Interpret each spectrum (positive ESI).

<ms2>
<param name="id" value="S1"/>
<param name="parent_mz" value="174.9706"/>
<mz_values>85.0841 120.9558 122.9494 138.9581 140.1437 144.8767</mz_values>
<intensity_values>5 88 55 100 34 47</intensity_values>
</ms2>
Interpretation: Likely inorganic or metal-containing ion. This scan alone may not settle the call. (p = 0.66). Observed at 0.9 min.

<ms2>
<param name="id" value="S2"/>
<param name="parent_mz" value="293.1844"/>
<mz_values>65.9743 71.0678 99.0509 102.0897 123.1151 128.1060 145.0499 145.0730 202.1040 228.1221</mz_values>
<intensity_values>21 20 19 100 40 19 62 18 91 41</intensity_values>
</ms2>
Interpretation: Best ion formula, uncertain: C16H25N2O3+. This scan alone may not settle the call. Some main peaks are unassigned, so the spectrum may be mixed. Observed at 3.0 min.

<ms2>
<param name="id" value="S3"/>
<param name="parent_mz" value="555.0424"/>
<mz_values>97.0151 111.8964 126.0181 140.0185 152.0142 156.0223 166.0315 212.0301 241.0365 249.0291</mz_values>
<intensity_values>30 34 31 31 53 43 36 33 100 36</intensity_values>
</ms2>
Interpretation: Best ion formula, uncertain: C19H19N6O8S3+. (p = 0.53). Observed at 3.0 min.
Possible structures for C19H18N6O8S3 [M+H]+ (probability): CON=C(C(=O)NC1C(=O)N2C(C(=O)[O-])=C(C[n+]3cccc(S(=O)(=O)O)c3)CSC12)c1csc(N)n1: 14%; other: 86%
Fragment ions: 126.0181 C5H4NO3+; 156.0223 C5H6N3OS+; 166.0315 C8H8NOS+

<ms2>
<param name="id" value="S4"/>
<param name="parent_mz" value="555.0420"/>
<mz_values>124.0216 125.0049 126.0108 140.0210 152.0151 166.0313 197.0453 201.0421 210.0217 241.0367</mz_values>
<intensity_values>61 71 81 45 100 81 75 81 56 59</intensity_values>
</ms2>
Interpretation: Best ion formula, uncertain: C19H19N6O8S3+. (p = 0.58). Observed at 3.0 min.
Possible structures (probability): CON=C(C(=O)NC1C(=O)N2C(C(=O)O)=C(CSC(=O)c3ccco3)C(=O)SC12)c1csc(N)n1 as [M+NH4]+: 15%; CON=C(C(=O)NC1C(=O)N2C(C(=O)[O-])=C(C[n+]3cccc(S(=O)(=O)O)c3)CSC12)c1csc(N)n1 as [M+H]+: 9%; other: 76%
Fragment ions: 124.0216 C6H6NS+; 125.0049 C6H5OS+; 126.0108 C4H4N3S+; 152.0151 C7H6NOS+; 166.0313 C8H8NOS+

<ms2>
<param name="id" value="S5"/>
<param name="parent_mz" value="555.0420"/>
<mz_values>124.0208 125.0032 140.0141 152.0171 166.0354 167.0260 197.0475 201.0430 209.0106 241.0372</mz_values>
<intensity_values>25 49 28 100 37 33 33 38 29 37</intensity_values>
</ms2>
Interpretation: Ion C19H19N6O8S3+, likely [M+H]+ of C19H18N6O8S3; structure open. Class: Lactams. (p = 0.71). Observed at 3.1 min.
Possible structures (probability): CON=C(C(=O)NC1C(=O)N2C(C(=O)O)=C(CSC(=O)c3ccco3)C(=O)SC12)c1csc(N)n1 as [M+NH4]+: 15%; CON=C(C(=O)NC1C(=O)N2C(C(=O)[O-])=C(C[n+]3cccc(S(=O)(=O)O)c3)CSC12)c1csc(N)n1 as [M+H]+: 11%; CON=C(C(=O)NC1C(=O)N2C(C(=O)O)=C(C[n+]3cccc(S(=O)(=O)O)c3)CSC12)c1csc(N)n1 as [M]+: 3%; other: 71%
Fragment ions: 124.0208 C6H6NS+; 167.0260 C7H7N2OS+

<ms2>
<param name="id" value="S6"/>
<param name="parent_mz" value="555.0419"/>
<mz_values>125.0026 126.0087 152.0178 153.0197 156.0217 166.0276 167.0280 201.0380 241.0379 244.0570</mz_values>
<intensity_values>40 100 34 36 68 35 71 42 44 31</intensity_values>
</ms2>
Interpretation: Best ion formula, uncertain: C19H19N6O8S3+. Class: Lactams. (p = 0.58). Observed at 3.1 min.
Possible structures (probability): CON=C(C(=O)NC1C(=O)N2C(C(=O)[O-])=C(C[n+]3cccc(S(=O)(=O)O)c3)CSC12)c1csc(N)n1 as [M+H]+: 15%; CON=C(C(=O)NC1C(=O)N2C(C(=O)O)=C(C[n+]3cccc(S(=O)(=O)O)c3)CSC12)c1csc(N)n1 as [M]+: 5%; other: 80%
Fragment ions: 156.0217 C5H6N3OS+

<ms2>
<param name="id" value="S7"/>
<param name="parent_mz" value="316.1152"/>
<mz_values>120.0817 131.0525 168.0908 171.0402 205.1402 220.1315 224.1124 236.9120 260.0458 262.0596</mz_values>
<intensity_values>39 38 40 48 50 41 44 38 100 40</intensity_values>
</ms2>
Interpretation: Best ion formula, uncertain: C19H19NNaS+. This ion alone may not settle the call. Some main peaks are unassigned, so the spectrum may be mixed. Observed at 3.7 min.

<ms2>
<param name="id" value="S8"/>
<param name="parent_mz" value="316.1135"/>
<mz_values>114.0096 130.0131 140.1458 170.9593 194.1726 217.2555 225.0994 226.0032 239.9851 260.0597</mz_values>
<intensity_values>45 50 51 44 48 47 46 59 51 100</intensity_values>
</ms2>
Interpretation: Best ion formula, uncertain: C19H19NNaS+. This ion alone may not settle the call. Some main peaks are unassigned, so the spectrum may be mixed. Observed at 4.0 min.

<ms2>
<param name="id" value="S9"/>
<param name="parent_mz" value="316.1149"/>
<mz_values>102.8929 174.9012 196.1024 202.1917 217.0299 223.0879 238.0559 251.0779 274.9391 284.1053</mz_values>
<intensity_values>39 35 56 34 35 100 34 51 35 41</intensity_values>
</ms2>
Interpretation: Best ion formula, uncertain: C19H19NNaS+. This ion alone may not settle the call. Some main peaks are unassigned, so the spectrum may be mixed. Observed at 4.2 min.

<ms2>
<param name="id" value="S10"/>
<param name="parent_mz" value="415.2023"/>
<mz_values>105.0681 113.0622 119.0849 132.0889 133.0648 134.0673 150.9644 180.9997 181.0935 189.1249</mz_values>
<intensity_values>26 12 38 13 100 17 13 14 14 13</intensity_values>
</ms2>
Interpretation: Best ion formula, uncertain: C26H27N2O3+. This scan alone may not settle the call. (p = 0.75). Observed at 5.5 min.
Fragment ions: 105.0681 C8H9+; 119.0849 C9H11+; 133.0648 C9H9O+

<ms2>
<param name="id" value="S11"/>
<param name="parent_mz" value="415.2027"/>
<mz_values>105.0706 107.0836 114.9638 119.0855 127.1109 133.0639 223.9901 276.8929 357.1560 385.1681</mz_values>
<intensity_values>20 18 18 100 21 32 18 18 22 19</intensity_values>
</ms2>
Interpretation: Best ion formula, uncertain: C26H27N2O3+. This scan alone may not settle the call. Observed at 5.5 min.

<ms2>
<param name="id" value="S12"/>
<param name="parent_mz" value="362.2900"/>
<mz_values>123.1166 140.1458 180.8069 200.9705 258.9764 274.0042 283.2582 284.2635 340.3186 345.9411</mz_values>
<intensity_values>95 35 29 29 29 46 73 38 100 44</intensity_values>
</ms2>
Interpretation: Best ion formula, uncertain: C19H40NO5+. This scan alone may not settle the call. Some main peaks are unassigned, so the spectrum may be mixed. Observed at 5.6 min.

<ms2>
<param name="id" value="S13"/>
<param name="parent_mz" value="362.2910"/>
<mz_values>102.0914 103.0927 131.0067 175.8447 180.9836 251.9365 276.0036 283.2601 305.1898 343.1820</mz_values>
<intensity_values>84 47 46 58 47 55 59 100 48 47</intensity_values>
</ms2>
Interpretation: Best ion formula, uncertain: C19H40NO5+. This scan alone may not settle the call. Some main peaks are unassigned, so the spectrum may be mixed. Observed at 5.6 min.

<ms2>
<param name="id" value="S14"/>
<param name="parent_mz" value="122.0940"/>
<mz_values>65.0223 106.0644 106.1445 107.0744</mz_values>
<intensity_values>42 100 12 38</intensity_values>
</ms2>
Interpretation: Best ion formula, uncertain: C6H13NNa+. Some main peaks are unassigned, so the spectrum may be mixed. Observed at 7.5 min.

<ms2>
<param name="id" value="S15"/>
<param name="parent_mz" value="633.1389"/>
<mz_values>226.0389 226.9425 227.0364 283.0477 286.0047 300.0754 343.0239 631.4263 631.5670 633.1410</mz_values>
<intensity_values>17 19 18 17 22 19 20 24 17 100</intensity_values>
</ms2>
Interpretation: Best ion formula, uncertain: C27H30NaO16+. This ion alone may not settle the call. (p = 0.75). Observed at 7.8 min.
Fragment ions: 227.0364 C6H11O9+; 633.1410 precursor

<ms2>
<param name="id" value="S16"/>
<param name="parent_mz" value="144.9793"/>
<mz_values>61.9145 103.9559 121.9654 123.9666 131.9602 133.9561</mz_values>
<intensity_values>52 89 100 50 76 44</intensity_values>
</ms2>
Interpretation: Likely inorganic or metal-containing ion. (p = 0.80). Observed at 7.8 min.

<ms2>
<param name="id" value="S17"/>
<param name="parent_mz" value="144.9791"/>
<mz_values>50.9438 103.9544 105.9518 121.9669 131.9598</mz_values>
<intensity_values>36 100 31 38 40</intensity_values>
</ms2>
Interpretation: Likely inorganic or metal-containing ion. This scan alone may not settle the call. (p = 0.61). Observed at 7.9 min.

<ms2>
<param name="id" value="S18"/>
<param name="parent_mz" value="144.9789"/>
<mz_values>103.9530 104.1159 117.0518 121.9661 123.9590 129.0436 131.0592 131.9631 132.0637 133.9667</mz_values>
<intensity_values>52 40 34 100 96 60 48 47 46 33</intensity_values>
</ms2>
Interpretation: Likely inorganic or metal-containing ion. This scan alone may not settle the call. (p = 0.76). Observed at 8.1 min.

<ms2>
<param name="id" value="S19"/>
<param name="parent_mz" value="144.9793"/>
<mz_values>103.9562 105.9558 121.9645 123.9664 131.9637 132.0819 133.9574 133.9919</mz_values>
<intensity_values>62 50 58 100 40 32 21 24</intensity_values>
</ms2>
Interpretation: Likely inorganic or metal-containing ion. (p = 0.80). Observed at 8.2 min.

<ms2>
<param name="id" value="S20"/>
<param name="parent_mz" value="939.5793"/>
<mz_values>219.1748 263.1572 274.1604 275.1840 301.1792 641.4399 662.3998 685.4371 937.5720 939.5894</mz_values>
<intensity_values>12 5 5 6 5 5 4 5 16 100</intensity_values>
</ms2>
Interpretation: Best ion formula, uncertain: C56H86NaO6P2+. This ion alone may not settle the call. Observed at 8.3 min.

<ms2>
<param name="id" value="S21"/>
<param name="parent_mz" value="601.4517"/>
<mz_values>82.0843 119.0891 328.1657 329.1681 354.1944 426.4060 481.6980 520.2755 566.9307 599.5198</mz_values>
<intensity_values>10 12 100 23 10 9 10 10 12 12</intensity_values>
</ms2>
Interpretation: Best ion formula, uncertain: C33H62NO8+. What was isolated is the M+1 isotope of that ion. (p = 0.60). Observed at 8.3 min.

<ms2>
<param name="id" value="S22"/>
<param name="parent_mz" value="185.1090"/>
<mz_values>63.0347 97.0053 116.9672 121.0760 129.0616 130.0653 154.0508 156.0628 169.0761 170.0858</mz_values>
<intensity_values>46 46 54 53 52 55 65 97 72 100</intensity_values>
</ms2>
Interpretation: Best ion formula, uncertain: C12H13N2+. This scan alone may not settle the call. Some main peaks are unassigned, so the spectrum may be mixed. Observed at 8.4 min.

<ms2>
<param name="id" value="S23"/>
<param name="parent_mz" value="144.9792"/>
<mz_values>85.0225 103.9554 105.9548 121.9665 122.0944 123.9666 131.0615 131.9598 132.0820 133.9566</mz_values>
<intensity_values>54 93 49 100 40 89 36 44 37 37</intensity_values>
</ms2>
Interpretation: Likely inorganic or metal-containing ion. This scan alone may not settle the call. (p = 0.77). Observed at 8.4 min.

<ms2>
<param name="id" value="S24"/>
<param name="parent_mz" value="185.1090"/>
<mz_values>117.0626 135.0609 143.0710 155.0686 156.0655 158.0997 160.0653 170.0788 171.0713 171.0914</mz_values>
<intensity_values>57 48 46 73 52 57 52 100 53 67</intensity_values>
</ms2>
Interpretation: Best ion formula, uncertain: C12H13N2+. This scan alone may not settle the call. Some main peaks are unassigned, so the spectrum may be mixed. Observed at 8.4 min.

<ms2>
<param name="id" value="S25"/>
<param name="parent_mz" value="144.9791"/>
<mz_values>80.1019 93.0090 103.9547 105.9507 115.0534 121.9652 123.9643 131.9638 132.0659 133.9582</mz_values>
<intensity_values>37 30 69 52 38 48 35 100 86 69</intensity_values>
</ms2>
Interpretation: Likely inorganic or metal-containing ion. (p = 0.80). Observed at 8.4 min.

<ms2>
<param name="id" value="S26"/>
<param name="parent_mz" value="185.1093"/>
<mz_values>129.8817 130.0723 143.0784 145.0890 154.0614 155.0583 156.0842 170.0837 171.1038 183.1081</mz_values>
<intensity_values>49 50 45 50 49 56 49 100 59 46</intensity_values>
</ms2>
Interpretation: Best ion formula, uncertain: C12H13N2+. This scan alone may not settle the call. Some main peaks are unassigned, so the spectrum may be mixed. Observed at 8.5 min.

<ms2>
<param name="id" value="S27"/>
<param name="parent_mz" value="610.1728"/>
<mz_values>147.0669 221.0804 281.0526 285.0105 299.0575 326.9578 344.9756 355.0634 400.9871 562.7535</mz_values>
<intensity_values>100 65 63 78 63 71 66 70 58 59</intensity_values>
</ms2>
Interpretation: Best ion formula, uncertain: C27H32NO15+. This scan alone may not settle the call. (p = 0.74). Observed at 8.6 min.
Fragment ions: 221.0804 C12H13O4+; 355.0634 C15H15O10+

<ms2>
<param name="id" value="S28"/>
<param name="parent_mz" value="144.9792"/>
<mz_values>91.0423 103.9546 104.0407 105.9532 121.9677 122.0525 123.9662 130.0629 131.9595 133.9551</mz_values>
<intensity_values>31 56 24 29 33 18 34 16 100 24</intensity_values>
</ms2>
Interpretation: Likely inorganic or metal-containing ion. (p = 0.80). Observed at 8.6 min.

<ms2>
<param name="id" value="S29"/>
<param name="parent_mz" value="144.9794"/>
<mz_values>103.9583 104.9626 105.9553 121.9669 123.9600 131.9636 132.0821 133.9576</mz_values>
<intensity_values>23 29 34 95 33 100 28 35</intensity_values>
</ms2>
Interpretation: Likely inorganic or metal-containing ion. This scan alone may not settle the call. (p = 0.77). Observed at 8.7 min.

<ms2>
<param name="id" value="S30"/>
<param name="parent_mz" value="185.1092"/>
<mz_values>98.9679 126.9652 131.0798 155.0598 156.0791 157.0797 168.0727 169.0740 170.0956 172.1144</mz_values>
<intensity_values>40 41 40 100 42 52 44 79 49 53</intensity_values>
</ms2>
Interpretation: Best ion formula, uncertain: C12H13N2+. This scan alone may not settle the call. Some main peaks are unassigned, so the spectrum may be mixed. Observed at 8.7 min.

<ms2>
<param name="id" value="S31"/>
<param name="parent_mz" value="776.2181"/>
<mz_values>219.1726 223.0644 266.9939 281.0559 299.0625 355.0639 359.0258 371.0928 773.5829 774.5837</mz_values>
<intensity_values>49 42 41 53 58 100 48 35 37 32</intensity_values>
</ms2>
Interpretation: Likely siloxane background ion. This scan alone may not settle the call. (p = 0.93). Observed at 8.8 min.

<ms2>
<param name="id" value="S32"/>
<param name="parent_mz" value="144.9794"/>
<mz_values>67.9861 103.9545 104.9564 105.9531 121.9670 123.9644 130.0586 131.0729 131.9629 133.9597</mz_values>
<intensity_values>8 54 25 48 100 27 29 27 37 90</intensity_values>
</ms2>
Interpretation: Likely inorganic or metal-containing ion. (p = 0.80). Observed at 9.0 min.

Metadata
Acquired on: maXis
Study design: A library of known pharmacologically active compounds was pooled by plate row and analysed by LC-MS/MS to build reference spectra for a spectral library. Each run holds a pool of compounds from one library stock plate, with no biological comparison.
Extract: methanol
Run type: standard
Dose: 10 µM
Title: NIH Pharmacologically Active Library
Repository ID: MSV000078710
